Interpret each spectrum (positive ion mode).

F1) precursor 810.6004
184.0718/100.0 [C5H15NO4P+] 146.9817/61.0 200.9530/24.2 627.5330/18.9 [C41H71O4+] 226.9510/15.5 810.6080/14.1 [C46H85NO8P+ (precursor)] 605.5566/13.2 [C36H78O4P+] 752.5388/11.6 751.5294/10.3 [C43H76O8P+ loss of C3H9N] 606.5592/9.3 185.0738/8.3 158.9640/7.2 336.9305/7.1 216.9186/6.1 629.5446/5.8 270.9798/5.6 628.5191/5.4 467.2371/4.6 627.4576/4.2 404.9148/4.0 265.2498/3.8 146.9439/3.7 607.5640/3.3 123.1147/3.2 352.8935/3.0 627.4147/3.0 807.5791/2.8 362.9123/2.8
Annotation: Likely formula C46H84NO8P ([M+H]+, ion C46H85NO8P+). Class: Glycerophospholipids. This scan alone may not settle the call. Retention 730 s.

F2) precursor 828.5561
226.9526/100.0 146.9829/97.0 645.4850/92.8 646.4925/42.9 184.0743/41.3 769.4775/38.8 [C43H71NaO8P+ loss of C3H9N] 828.5508/33.3 [C46H80NNaO8P+ (precursor)] 216.9254/23.5 362.9315/19.8 647.5048/17.8 352.9050/16.6 200.9526/15.5 158.9667/14.9 623.5036/13.9 770.4829/13.5 645.3649/13.0 164.9948/11.7 420.8852/9.7 771.4963/8.8 [C43H73NaO8P+ loss of C3H7N] 337.2760/8.3 770.4297/8.1 294.9377/8.0 430.9200/7.3 404.9232/7.2 336.9327/7.2 625.5152/6.7 641.4884/6.5 488.8771/6.1
Annotation: Best ion formula, uncertain: C46H80NNaO8P+. This scan alone may not settle the call. Retention 732 s.

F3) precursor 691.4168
413.2625/100.0 [C24H38NaO4+] 301.1373/62.3 [C16H22NaO4+] 414.2681/28.9 302.1364/18.0 413.1875/8.6 414.2158/5.6 622.0427/5.5 342.1647/3.9 602.0043/3.8 415.2838/3.8 303.1192/2.8 301.0504/2.7 621.9930/2.7
Annotation: Likely formula C40H60O8 ([M+Na]+, ion C40H60NaO8+). Retention 816 s.
Chance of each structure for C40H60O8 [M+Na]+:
- CCC(C)C(=O)c1c(O)c(CC=C(C)C)c(O)c(C(CCCCC(C)C)c2c(O)c(CC=C(C)C)c(O)c(C(O)C(C)CC)c2O)c1O (in silico), p=17%
- none of these, p=83%

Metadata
Source given for the study: animalia
Instrument: maXis
Preparation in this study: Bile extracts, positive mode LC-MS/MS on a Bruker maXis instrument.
Method: positive mode LC-MS/MS, maXis
Material: bile
Dataset: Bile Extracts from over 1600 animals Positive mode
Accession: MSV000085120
